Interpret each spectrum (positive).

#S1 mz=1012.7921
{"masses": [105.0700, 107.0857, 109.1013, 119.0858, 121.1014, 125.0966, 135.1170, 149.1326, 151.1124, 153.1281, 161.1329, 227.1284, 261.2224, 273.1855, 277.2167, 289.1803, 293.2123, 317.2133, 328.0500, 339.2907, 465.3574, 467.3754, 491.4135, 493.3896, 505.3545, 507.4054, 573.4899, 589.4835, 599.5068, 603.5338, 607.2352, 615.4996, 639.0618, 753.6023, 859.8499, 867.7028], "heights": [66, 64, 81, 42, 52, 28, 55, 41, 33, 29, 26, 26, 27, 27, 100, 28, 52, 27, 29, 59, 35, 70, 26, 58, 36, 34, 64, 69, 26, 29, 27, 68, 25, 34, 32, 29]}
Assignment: Small ions: 161.1329 C12H17+, 153.1281 C10H17O+, 151.1124 C10H15O+, 149.1326 C11H17+, 125.0966 C8H13O+, 119.0858 C9H11+, 109.1013 C8H13+, 107.0857 C8H11+, 105.0700 C8H9+. Retention 420 s. Collision energy 35.

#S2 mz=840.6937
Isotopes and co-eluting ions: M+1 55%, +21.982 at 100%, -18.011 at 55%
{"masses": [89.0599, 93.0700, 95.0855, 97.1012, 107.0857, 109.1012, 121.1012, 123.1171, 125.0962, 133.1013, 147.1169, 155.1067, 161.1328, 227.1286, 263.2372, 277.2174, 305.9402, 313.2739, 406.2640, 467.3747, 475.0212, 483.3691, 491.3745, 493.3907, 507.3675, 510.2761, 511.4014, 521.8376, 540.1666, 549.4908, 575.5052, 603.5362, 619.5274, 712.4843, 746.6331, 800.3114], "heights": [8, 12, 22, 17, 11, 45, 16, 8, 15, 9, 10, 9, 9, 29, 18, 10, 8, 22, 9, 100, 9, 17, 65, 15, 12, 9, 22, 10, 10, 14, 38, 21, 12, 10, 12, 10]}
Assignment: Small ions: 161.1328 C12H17+, 155.1067 C9H15O2+, 147.1169 C11H15+, 133.1013 C10H13+, 125.0962 C8H13O+, 123.1171 C9H15+, 109.1012 C8H13+, 107.0857 C8H11+, 97.1012 C7H13+, 95.0855 C7H11+, 93.0700 C7H9+, 89.0599 C4H9O2+. Retention 419 s. Collision energy 35.

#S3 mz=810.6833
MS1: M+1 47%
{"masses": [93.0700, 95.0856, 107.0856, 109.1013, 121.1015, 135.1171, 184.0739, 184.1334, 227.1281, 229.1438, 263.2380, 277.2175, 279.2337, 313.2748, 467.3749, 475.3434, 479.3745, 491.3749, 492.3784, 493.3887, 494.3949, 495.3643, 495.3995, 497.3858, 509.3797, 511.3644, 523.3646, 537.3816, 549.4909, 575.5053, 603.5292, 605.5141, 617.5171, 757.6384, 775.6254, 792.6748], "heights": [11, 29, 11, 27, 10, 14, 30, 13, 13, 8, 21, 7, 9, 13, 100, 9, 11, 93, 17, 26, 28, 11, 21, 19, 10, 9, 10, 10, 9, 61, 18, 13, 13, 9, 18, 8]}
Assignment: Small ions: 109.1013 C8H13+, 107.0856 C8H11+, 95.0856 C7H11+, 93.0700 C7H9+. Retention 420 s. Collision energy 35.

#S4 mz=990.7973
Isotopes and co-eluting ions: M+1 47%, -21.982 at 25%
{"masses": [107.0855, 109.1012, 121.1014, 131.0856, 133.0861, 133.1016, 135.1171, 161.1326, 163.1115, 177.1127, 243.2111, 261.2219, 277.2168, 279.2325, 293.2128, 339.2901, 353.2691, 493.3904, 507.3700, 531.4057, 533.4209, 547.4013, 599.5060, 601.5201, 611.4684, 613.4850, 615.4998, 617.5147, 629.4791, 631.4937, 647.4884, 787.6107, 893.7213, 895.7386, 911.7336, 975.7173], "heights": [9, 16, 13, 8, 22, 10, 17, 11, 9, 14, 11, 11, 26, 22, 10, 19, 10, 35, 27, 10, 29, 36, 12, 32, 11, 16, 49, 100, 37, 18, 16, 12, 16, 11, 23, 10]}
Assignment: Small ions: 161.1326 C12H17+, 133.1016 C10H13+, 133.0861 C6H13O3+, 131.0856 C10H11+, 109.1012 C8H13+, 107.0855 C8H11+. Retention 419 s. Collision energy 35.

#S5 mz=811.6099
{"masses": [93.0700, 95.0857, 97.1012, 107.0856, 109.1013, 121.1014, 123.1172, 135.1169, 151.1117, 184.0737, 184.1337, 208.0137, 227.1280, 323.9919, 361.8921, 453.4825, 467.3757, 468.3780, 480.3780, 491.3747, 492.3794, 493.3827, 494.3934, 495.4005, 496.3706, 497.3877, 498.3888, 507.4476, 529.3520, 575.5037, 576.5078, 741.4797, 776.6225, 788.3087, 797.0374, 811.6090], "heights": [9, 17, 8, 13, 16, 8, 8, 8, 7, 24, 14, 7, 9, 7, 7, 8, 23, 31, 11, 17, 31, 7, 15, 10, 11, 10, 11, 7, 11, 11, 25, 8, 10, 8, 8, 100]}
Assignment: Small ions: 151.1117 C10H15O+, 123.1172 C9H15+, 109.1013 C8H13+, 107.0856 C8H11+, 97.1012 C7H13+, 95.0857 C7H11+, 93.0700 C7H9+. The spectrum may be mixed. Retention 422 s. Collision energy 35.

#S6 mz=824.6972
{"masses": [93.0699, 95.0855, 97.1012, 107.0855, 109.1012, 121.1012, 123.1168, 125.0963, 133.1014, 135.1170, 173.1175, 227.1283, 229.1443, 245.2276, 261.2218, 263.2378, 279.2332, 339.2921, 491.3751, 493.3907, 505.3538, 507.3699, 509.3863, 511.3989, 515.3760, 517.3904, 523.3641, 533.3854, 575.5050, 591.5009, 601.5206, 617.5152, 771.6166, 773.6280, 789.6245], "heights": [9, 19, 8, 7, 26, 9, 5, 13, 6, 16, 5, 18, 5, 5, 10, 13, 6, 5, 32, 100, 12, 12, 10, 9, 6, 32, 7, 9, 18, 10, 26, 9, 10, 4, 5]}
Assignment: Small ions: 173.1175 C9H17O3+, 133.1014 C10H13+, 125.0963 C8H13O+, 109.1012 C8H13+, 107.0855 C8H11+, 97.1012 C7H13+, 95.0855 C7H11+, 93.0699 C7H9+. Retention 419 s. Collision energy 35.

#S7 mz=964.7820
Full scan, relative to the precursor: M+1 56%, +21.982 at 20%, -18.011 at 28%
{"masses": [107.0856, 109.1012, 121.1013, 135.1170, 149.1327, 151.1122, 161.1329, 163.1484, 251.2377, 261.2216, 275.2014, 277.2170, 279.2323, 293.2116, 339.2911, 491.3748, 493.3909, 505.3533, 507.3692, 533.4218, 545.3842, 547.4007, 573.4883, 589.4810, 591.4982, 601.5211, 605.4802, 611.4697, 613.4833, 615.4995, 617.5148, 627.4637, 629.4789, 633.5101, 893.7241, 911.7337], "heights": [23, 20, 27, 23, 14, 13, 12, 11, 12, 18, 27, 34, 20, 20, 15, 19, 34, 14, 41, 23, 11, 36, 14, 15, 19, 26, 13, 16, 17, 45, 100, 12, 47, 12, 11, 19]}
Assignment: Small ions: 163.1484 C12H19+, 161.1329 C12H17+, 151.1122 C10H15O+, 149.1327 C11H17+, 109.1012 C8H13+, 107.0856 C8H11+. Retention 420 s. Collision energy 35.

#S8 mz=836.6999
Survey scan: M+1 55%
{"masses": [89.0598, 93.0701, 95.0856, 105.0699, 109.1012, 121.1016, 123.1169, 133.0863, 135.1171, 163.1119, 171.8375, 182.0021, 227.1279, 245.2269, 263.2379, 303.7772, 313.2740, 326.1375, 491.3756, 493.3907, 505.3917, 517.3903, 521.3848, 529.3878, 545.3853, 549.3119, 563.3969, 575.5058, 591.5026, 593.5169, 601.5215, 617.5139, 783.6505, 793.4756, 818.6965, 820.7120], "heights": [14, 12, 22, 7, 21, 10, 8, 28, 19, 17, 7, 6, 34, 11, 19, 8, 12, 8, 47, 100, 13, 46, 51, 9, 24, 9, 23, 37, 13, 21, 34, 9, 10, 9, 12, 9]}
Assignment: Best ion formula, uncertain: C50H94NO8+. Retention 423 s. Collision energy 35.
Peak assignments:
- 93.0701 C7H9+
- 95.0856 C7H11+
- 105.0699 C8H9+
- 109.1012 C8H13+
- 123.1169 C9H15+
- 163.1119 C11H15O+
- 227.1279 C12H19O4+
- 245.2269 C18H29+
- 263.2379 C18H31O+
- 313.2740 C19H37O3+
- 491.3756 C30H51O5+
- 493.3907 C30H53O5+
- 521.3848 C31H53O6+
- 575.5058 C37H67O4+
- 593.5169 C37H69O5+
- 601.5215 C39H69O4+
- 617.5139 C39H69O5+
- 783.6505 C50H87O6+ loss of 2 H2O + NH3

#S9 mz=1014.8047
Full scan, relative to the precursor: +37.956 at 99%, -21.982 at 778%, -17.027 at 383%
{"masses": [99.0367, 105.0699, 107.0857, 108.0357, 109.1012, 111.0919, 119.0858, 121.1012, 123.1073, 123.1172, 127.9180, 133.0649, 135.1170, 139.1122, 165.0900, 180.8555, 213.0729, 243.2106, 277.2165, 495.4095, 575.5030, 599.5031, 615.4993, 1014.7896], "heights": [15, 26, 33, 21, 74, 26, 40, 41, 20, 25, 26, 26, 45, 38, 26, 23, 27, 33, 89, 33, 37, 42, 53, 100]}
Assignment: Small ions: 139.1122 C9H15O+, 123.1172 C9H15+, 119.0858 C9H11+, 111.0919 C6H11N2+, 109.1012 C8H13+, 107.0857 C8H11+, 105.0699 C8H9+. Retention 418 s. Collision energy 35.

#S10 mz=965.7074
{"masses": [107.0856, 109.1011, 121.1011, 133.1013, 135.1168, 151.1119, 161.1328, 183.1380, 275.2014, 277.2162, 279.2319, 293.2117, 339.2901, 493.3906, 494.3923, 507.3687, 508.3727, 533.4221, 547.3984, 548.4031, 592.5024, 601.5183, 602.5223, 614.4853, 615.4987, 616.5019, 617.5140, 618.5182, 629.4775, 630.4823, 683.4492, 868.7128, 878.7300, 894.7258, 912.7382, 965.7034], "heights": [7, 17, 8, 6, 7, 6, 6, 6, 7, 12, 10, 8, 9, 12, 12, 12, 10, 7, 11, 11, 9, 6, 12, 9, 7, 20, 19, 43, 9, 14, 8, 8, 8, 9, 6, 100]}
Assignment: Small ions: 161.1328 C12H17+, 151.1119 C10H15O+, 133.1013 C10H13+, 109.1011 C8H13+, 107.0856 C8H11+. The spectrum may be mixed. Retention 418 s. Collision energy 35.

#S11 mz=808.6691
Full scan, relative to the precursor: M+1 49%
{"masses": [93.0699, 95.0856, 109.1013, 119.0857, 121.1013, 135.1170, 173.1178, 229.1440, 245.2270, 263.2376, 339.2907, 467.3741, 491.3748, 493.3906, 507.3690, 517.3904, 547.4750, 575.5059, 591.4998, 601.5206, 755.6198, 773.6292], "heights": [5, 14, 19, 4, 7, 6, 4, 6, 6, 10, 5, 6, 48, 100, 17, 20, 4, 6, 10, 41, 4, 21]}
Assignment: Best ion formula, uncertain: C48H90NO8+. Retention 422 s. Collision energy 35.
Peak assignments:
- 93.0699 C7H9+
- 95.0856 C7H11+
- 109.1013 C8H13+
- 119.0857 C9H11+
- 173.1178 C9H17O3+
- 229.1440 C12H21O4+
- 245.2270 C18H29+
- 263.2376 C18H31O+
- 339.2907 C21H39O3+
- 467.3741 C28H51O5+
- 491.3748 C30H51O5+
- 493.3906 C30H53O5+
- 507.3690 C30H51O6+
- 575.5059 C37H67O4+
- 591.4998 C37H67O5+
- 601.5206 C39H69O4+
- 755.6198 C48H83O6+ loss of 2 H2O + NH3
- 773.6292 C48H85O7+ loss of H2O + NH3

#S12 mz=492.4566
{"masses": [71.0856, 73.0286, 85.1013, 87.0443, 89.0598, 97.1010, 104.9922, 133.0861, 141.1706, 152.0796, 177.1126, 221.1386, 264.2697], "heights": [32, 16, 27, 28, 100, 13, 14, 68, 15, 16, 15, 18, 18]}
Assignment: Small ions: 133.0861 C6H13O3+, 97.1010 C7H13+, 89.0598 C4H9O2+, 87.0443 C4H7O2+, 85.1013 C6H13+, 73.0286 C3H5O2+, 71.0856 C5H11+. Retention 418 s. Collision energy 35.

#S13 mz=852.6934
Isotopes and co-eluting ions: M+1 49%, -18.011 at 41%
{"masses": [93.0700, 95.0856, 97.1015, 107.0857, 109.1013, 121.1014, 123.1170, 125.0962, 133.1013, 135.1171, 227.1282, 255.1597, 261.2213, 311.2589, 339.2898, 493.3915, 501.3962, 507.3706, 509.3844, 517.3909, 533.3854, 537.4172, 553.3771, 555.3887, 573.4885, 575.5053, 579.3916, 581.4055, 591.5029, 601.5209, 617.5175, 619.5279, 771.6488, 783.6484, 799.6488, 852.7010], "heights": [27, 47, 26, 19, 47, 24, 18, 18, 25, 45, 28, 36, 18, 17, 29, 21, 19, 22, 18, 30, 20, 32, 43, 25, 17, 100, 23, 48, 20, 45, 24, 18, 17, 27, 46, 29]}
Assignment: Small ions: 133.1013 C10H13+, 125.0962 C8H13O+, 123.1170 C9H15+, 109.1013 C8H13+, 107.0857 C8H11+, 97.1015 C7H13+, 95.0856 C7H11+, 93.0700 C7H9+. Retention 422 s. Collision energy 35.

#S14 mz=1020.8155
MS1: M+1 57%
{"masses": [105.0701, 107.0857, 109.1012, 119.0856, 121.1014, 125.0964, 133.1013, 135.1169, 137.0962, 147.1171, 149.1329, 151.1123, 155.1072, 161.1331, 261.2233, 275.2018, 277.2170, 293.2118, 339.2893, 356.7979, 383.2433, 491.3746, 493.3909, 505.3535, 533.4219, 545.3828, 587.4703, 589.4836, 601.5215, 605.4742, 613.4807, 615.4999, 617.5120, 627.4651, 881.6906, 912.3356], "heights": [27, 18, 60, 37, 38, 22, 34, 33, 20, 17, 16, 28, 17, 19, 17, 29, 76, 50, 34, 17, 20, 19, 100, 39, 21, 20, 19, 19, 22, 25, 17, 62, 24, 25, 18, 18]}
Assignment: Small ions: 161.1331 C12H17+, 155.1072 C9H15O2+, 151.1123 C10H15O+, 149.1329 C11H17+, 147.1171 C11H15+, 137.0962 C9H13O+, 133.1013 C10H13+, 125.0964 C8H13O+, 119.0856 C9H11+, 109.1012 C8H13+, 107.0857 C8H11+, 105.0701 C8H9+. Retention 420 s. Collision energy 35.

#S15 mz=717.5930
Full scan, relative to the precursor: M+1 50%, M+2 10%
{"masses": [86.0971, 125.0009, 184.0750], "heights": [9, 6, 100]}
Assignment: Tentatively the lipid SM 35:1;O2 (C40H82N2O6P, [M]+). Retention 419 s. Collision energy 35.
Peak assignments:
- 86.0971 C5H12N+
- 184.0750 C12H10NO+

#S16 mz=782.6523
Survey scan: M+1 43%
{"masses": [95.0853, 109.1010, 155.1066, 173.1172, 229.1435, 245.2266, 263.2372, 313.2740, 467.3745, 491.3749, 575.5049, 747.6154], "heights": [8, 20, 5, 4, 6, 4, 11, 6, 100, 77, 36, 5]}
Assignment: Best ion formula, uncertain: C46H88NO8+. Retention 419 s. Collision energy 35.
Peak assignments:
- 95.0853 C7H11+
- 109.1010 C8H13+
- 155.1066 C9H15O2+
- 173.1172 C9H17O3+
- 229.1435 C12H21O4+
- 245.2266 C18H29+
- 263.2372 C18H31O+
- 313.2740 C19H37O3+
- 467.3745 C28H51O5+
- 575.5049 C37H67O4+
- 747.6154 C46H83O7+ loss of H2O + NH3

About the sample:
Source: Homo sapiens
Acquired on: Obitrap ID-X Tribrid
Material: tibial bone
Decomposition stage: Fresh
Clinical group: deceased body donor
Time: 2-10 days (fresh, pre-placement)
Method: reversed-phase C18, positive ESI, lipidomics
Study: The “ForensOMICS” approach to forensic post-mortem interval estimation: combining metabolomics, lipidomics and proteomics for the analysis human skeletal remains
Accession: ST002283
